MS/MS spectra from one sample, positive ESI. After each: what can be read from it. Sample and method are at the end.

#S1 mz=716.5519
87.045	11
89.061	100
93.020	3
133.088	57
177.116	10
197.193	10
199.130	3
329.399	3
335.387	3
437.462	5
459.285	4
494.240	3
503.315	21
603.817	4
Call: Ion formula probably C36H78NO12+. This spectrum alone may not be enough to confirm it. Eluted at 591 s.

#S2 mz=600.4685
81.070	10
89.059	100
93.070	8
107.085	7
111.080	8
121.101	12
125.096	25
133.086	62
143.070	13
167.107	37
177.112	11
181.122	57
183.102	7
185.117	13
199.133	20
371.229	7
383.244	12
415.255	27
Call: [M+NH4]+ of C30H62O10; a weak lead is Polidocanol, CCCCCCCCCCCCOCCOCCOCCOCCOCCOCCOCCOCCOCCO or something close to it. (p = 0.69). Eluted at 592 s.
Structure candidates for C30H62O10 [M+NH4]+, most likely first: Polidocanol, CCCCCCCCCCCCOCCOCCOCCOCCOCCOCCOCCOCCOCCO, p=0.25 | other, p=0.75

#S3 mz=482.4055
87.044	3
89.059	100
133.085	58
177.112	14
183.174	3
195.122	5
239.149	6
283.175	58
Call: Ion C25H56NO7+, likely [M+NH4]+ of C25H52O7; structure open. Likely class: Organooxygen compounds. (p = 0.88). Eluted at 593 s.
Structure candidates for C25H52O7 [M+NH4]+, most likely first: CCCCCCCCCCCCCOCCOCCOCCOCCOCCOCCO, p=0.27 | CCCCCCCCCCCC(C)OCCOCCOCCOCCOCCOCCO (in silico), p=0.08 | other, p=0.65

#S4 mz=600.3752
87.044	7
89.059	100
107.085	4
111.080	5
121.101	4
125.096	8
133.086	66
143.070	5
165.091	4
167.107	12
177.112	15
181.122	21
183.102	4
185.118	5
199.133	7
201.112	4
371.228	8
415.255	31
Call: Ion formula C31H54NO10+; adduct and structure open. This scan alone may not settle the call. (p = 0.97). Eluted at 594 s.

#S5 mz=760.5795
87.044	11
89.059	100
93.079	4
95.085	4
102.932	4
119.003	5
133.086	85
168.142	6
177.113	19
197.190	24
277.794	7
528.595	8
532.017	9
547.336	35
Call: Ion C38H82NO13+, likely [M+NH4]+ of C38H78O13; structure open. Likely class: Organooxygen compounds. (p = 0.78). Eluted at 595 s.
Structure candidates for C38H78O13 [M+NH4]+, most likely first: CCCCCCCCCCCCCCOCCOCCOCCOCCOCCOCCOCCOCCOCCOCCOCCOCCO, p=0.36 | CCCCCCCCCCCCC(C)OCCOCCOCCOCCOCCOCCOCCOCCOCCOCCOCCOCCO (in silico), p=0.03 | other, p=0.61

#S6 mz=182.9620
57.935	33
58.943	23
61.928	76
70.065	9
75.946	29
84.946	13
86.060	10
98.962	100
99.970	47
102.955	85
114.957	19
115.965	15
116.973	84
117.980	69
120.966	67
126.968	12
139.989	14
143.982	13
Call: Reads as inorganic or metal-containing ion. (p = 0.80). Eluted at 595 s.

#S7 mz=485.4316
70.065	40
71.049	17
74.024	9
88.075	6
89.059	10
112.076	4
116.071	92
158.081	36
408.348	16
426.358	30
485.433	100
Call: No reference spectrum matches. Ranked ion formulas (unconfirmed): C28H57N2O4+, score 0.90. Mass differences fit C3H9N to 426.358. Low-mass fragments fit 158.081 C7H12NO3+, 116.071 C5H10NO2+, 89.059 C4H9O2+, 88.075 C4H10NO+, 74.024 C2H4NO2+, 71.049 C4H7O+, 70.065 C4H8N+. Often a marker: 70.065 (proline immonium); isomers are possible. Eluted at 597 s.

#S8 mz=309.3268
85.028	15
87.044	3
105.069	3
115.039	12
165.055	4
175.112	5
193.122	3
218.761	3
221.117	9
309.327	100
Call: Ion formula probably C20H41N2+. This ion alone may not settle the call. Eluted at 598 s.

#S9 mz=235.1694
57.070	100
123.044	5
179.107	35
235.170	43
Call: Likely 3,5-Ditert-butyl-4-hydroxybenzaldehyde, CC(C)(C)c1cc(C=O)cc(C(C)(C)C)c1O (C15H22O2, [M+H]+). (p = 0.82). Eluted at 598 s.
Structure candidates for C15H22O2 [M+H]+, most likely first: 3,5-Ditert-butyl-4-hydroxybenzaldehyde, CC(C)(C)c1cc(C=O)cc(C(C)(C)C)c1O, p=0.82 | 3,5-Di-tert-butylsalicylaldehyde, CC(C)(C)c1cc(C=O)c(O)c(C(C)(C)C)c1, p=0.06 | other, p=0.12

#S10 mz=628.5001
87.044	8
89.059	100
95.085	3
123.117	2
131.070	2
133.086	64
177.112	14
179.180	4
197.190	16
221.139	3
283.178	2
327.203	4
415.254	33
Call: [M+NH4]+ of C32H66O10; a weak lead is CCCCCCCCCCCCCCOCCOCCOCCOCCOCCOCCOCCOCCOCCO or something close to it. Likely class: Organooxygen compounds. (p = 0.64). Eluted at 600 s.
Structure candidates for C32H66O10 [M+NH4]+, most likely first: CCCCCCCCCCCCCCOCCOCCOCCOCCOCCOCCOCCOCCOCCO, p=0.64 | other, p=0.36

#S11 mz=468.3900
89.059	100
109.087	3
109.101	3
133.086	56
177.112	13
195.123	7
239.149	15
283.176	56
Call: Ion C24H54NO7+, likely [M+NH4]+ of C24H50O7; structure open. Likely class: Organooxygen compounds. (p = 0.84). Eluted at 601 s.
Structure candidates for C24H50O7 [M+NH4]+, most likely first: Hexaethylene glycol monododecyl ether, CCCCCCCCCCCCOCCOCCOCCOCCOCCOCCO, p=0.38 | CCCCCCCCCCC(C)OCCOCCOCCOCCOCCOCCO (in silico), p=0.05 | other, p=0.57

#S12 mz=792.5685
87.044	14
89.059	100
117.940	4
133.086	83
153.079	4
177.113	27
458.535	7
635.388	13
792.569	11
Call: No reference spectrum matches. No confident formula. Low-mass fragments fit 133.086 C6H13O3+, 89.059 C4H9O2+, 87.044 C4H7O2+. Often a marker: 133.086 (polyethylene glycol unit), 89.059 (polyethylene glycol unit); isomers are possible. Eluted at 602 s.

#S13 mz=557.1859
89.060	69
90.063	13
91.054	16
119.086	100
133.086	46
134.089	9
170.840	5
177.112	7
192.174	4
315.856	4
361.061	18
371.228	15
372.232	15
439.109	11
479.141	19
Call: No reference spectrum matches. No confident formula. Low-mass fragments fit 133.086 C6H13O3+, 119.086 C9H11+, 91.054 C7H7+, 89.060 C4H9O2+. Often a marker: 133.086 (polyethylene glycol unit), 91.054 (benzyl or tropylium), 89.060 (polyethylene glycol unit); isomers are possible. Eluted at 602 s.

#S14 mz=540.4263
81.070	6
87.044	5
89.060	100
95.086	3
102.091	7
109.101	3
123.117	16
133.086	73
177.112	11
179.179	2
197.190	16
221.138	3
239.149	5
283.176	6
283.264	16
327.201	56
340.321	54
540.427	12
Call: Ion formula probably C31H58NO6+. (p = 0.86). Eluted at 603 s.

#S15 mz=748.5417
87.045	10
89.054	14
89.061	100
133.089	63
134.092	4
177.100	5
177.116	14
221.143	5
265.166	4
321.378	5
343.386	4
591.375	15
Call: Ion formula probably C36H78NO14+. Some main peaks are unassigned, so the spectrum may be mixed. Eluted at 603 s.

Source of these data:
Species: Amycolatopsis japonicum
Mass spectrometer: Orbitrap ID-X
Preparation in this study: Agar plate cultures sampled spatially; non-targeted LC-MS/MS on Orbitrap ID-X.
Run details: setting: agar plate
Project: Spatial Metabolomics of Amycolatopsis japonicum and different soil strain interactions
